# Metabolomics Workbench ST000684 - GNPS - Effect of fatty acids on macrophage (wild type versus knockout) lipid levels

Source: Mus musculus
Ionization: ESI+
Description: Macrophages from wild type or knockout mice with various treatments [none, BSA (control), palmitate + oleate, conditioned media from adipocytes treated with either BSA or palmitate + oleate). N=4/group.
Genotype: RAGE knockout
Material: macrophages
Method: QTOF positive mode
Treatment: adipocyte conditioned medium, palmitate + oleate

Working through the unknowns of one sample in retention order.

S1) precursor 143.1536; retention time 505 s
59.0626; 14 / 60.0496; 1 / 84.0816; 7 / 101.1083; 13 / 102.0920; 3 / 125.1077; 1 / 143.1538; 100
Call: Best ion formula, uncertain: C8H19N2+. The call may need more than this one scan.

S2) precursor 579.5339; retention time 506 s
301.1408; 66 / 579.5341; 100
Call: Best ion formula, uncertain: C37H71O4+. Another ion of the same compound would help confirm this.

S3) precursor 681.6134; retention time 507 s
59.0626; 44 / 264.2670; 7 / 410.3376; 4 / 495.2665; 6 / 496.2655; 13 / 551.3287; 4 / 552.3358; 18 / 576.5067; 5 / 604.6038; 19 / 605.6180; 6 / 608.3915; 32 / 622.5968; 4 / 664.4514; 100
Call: The ion is C41H81N2O5+. Another ion of the same compound would help confirm this.

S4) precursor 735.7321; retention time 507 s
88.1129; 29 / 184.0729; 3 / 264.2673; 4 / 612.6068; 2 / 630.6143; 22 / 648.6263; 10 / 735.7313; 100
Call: Low-mass fragments fit 88.1129 C5H14N+. Candidate ion formulas, none certain: C47H95N2O3+ 0.25. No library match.

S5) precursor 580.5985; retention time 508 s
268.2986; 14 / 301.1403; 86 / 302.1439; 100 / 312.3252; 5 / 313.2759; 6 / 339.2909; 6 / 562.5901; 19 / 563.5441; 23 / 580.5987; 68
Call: Likely formula C38H77NO2 ([M+H]+, ion C38H78NO2+). Some main peaks are unassigned, so the spectrum may be mixed.

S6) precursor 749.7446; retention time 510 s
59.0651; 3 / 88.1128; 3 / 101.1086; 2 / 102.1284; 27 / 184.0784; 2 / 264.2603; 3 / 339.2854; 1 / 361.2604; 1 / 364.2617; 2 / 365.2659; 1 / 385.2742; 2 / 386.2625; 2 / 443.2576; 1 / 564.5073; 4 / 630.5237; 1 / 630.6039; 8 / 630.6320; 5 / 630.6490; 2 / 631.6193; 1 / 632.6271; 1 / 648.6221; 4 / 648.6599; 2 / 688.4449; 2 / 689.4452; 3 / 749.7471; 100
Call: Low-mass fragments fit 102.1284 C6H16N+, 88.1128 C5H14N+. Candidate ion formulas, none certain: C48H97N2O3+ 0.10. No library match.

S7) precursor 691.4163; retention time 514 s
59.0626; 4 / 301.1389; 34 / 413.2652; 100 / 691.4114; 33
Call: Best ion formula, uncertain: C40H60NaO8+.
Assigned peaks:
  301.1389: C16H22NaO4+
  691.4114: C40H60NaO8+ precursor

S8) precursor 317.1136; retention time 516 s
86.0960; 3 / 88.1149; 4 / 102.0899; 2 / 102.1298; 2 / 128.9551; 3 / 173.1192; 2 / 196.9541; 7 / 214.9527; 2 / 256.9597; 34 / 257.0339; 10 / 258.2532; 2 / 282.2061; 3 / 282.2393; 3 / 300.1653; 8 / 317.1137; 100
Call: Best ion formula, uncertain: C16H22KO4+. Another ion of the same compound would help confirm this.

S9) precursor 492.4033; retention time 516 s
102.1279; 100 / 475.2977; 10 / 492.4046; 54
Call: Low-mass fragments fit 102.1279 C6H16N+. Candidate ion formulas, none certain: C30H54NO4+ 0.52. The first would be C30H53NO4 as [M+H]+. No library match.

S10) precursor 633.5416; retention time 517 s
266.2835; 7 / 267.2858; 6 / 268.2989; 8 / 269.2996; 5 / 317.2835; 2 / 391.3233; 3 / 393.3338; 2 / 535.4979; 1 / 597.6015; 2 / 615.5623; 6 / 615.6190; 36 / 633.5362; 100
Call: The ion is C38H74NaO5+. Another ion of the same compound would help confirm this.

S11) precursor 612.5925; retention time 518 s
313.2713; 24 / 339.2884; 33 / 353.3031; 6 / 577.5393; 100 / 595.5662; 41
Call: The ion is C38H78NO4+.

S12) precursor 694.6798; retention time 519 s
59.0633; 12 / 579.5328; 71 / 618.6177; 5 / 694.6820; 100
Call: Reads as inorganic or metal-containing ion.

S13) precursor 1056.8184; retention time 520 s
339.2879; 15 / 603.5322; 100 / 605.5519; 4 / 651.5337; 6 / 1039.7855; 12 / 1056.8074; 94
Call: Best ion formula, uncertain: C60H115NO11P+.
Assigned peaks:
  339.2879: C21H39O3+
  603.5322: C39H71O4+
  605.5519: C39H73O4+
  1039.7855: C60H112O11P+ (NH3 lost)
  1056.8074: C60H115NO11P+ precursor
Candidates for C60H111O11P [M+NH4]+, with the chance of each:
  CCCCCCCCC=CCCCCCCCC(=O)OCC(O)COP(=O)(O)OCC(COC(=O)CCCCCCCC=CCCCCCCCC)OC(=O)CCCCCCCC=CCCCCCCCC: 0.10
  CCCCCCCCC=CCCCCCCCC(=O)OCC(COP(=O)(O)OCC(CO)OC(=O)CCCCCCCC=CCCCCCCCC)OC(=O)CCCCCCCC=CCCCCCCCC: 0.06
  not listed: 0.84

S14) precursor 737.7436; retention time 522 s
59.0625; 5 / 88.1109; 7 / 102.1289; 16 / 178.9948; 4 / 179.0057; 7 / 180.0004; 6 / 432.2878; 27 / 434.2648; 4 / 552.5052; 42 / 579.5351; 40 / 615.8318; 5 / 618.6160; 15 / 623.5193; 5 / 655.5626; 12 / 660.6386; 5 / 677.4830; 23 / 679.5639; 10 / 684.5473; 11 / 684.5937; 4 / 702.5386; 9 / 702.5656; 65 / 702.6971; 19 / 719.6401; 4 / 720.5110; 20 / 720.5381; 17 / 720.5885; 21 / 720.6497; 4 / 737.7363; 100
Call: Low-mass fragments fit 88.1109 C5H14N+. Formula: undetermined. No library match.

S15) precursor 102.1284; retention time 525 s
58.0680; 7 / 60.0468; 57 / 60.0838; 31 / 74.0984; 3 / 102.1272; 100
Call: Best ion formula, uncertain: C6H16N+.
